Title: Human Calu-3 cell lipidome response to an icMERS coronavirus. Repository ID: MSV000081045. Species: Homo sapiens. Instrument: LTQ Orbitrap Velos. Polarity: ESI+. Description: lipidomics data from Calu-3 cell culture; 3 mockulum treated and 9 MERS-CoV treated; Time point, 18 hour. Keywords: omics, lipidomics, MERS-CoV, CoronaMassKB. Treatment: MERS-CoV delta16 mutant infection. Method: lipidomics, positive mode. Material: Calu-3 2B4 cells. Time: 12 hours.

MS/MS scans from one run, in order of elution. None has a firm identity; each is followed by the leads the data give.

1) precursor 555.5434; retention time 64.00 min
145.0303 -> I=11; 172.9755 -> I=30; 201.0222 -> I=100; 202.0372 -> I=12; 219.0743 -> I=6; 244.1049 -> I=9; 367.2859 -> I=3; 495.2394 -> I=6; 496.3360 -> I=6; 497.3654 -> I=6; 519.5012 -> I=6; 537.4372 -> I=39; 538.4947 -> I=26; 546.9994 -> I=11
Ion formula probably C34H71N2O3+. A better scan would help confirm this.

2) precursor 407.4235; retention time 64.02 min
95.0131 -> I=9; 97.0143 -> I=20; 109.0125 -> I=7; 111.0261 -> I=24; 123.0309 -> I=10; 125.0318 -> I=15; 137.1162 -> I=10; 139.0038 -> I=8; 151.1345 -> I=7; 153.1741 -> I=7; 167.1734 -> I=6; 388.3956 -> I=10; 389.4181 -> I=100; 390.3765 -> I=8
The ion is C28H55O+. A better scan would help confirm this.

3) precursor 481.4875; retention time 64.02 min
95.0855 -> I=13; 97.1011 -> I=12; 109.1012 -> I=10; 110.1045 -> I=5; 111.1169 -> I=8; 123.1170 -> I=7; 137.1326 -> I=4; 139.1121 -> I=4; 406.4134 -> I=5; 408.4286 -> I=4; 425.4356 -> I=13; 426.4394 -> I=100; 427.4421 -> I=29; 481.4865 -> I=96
Small ions: 123.1170 C9H15+, 111.1169 C8H15+, 109.1012 C8H13+, 97.1011 C7H13+, 95.0855 C7H11+. Formula: undetermined. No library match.

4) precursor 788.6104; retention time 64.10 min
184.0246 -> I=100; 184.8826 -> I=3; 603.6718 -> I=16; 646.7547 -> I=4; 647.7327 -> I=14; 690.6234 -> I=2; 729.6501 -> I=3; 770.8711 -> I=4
Ion formula probably C44H87NO8P+. A better scan would help confirm this.
Peaks: 184.0246 C7H6NO5+

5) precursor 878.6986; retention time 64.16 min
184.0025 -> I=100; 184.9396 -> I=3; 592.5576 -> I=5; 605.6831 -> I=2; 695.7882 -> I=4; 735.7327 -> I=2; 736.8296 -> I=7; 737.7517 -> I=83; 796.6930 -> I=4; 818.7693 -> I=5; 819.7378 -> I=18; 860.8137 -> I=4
Ion formula probably C52H97NO7P+. Another ion of the same compound would help confirm this.

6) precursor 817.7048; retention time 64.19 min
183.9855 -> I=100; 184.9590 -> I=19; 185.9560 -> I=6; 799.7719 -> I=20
Ion formula probably C47H96N2O6P+. What was isolated is the M+2 isotope of that ion.

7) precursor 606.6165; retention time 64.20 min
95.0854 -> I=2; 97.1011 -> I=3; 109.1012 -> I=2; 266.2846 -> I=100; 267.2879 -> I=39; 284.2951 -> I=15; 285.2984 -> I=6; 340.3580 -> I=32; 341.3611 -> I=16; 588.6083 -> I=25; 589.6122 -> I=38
C40H80NO2+; most likely C40H79NO2 as [M+H]+. No structure assigned.
Peaks: 266.2846 C18H36N+; 284.2951 C18H38NO+; 340.3580 C22H46NO+; 588.6083 C40H78NO+ (loss of H2O)
Possible structures for C40H79NO2 [M+H]+ (probability): N-[(E,2S,3R)-3-hydroxyoctadec-4-en-2-yl]docosanamide, CCCCCCCCCCCCCC=CC(O)C(C)NC(=O)CCCCCCCCCCCCCCCCCCCCC, p=30%; something else, p=70%

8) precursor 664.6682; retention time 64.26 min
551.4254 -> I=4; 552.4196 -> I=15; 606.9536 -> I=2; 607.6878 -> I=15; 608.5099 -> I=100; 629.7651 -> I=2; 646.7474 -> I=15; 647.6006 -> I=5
Likely inorganic or metal-containing ion.

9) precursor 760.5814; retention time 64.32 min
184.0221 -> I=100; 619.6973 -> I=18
Ion formula probably C42H83NO8P+.

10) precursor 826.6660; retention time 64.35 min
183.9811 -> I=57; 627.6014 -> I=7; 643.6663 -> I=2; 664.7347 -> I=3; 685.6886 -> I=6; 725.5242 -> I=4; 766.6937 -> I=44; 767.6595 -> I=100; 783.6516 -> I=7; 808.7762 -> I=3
Ion formula probably C48H93NO7P+. Another ion of the same compound would help confirm this.

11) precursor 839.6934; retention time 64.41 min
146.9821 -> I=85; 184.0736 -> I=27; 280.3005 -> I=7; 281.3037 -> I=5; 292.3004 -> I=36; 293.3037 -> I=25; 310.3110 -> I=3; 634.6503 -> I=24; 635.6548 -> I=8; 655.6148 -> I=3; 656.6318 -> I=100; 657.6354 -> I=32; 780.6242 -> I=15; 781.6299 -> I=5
C47H97N2NaO6P+; most likely C47H97N2O6P as [M+Na]+. No structure assigned.
Peaks: 146.9821 C2H5NaO4P+; 280.3005 C19H38N+; 292.3004 C20H38N+; 634.6503 C42H84NO2+; 656.6318 C42H83NNaO2+; 780.6242 C44H88NNaO6P+ (loss of C3H9N)

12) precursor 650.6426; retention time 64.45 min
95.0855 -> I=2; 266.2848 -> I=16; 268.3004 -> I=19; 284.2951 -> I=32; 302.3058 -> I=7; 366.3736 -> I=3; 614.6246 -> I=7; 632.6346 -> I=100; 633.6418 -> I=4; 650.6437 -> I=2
A weak lead: Cer 42:1;O2, C42H83NO3, [M+H]+.
Peaks: 266.2848 C18H36N+; 268.3004 C18H38N+; 284.2951 C18H38NO+; 302.3058 C18H40NO2+; 614.6246 C42H80NO+ (loss of 2 H2O); 632.6346 C42H82NO2+ (loss of H2O); 650.6437 C42H84NO3+ precursor

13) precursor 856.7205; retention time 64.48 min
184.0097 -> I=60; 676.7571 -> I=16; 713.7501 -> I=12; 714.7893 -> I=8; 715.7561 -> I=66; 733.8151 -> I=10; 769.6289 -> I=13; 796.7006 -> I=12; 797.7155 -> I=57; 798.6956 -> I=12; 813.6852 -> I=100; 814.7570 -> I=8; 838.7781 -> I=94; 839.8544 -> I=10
A weak lead: HexCer 44:1;O3, C50H97NO9, [M+H]+. A better scan would help confirm this.
Peaks: 184.0097 C3H6NO8+; 796.7006 C48H94NO7+ (loss of C2H4O2); 813.6852 C48H93O9+ (loss of C2H5N)

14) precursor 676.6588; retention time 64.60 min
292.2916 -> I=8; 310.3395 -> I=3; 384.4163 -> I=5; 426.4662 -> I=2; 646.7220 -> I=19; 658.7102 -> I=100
Likely inorganic or metal-containing ion. A better scan would help confirm this.

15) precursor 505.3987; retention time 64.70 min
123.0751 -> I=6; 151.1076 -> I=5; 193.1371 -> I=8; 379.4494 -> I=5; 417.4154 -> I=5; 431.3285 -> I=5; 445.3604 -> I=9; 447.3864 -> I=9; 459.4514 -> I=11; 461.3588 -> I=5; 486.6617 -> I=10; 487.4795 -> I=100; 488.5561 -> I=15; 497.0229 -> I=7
Ion formula probably C30H53N2O4+. A better scan would help confirm this.
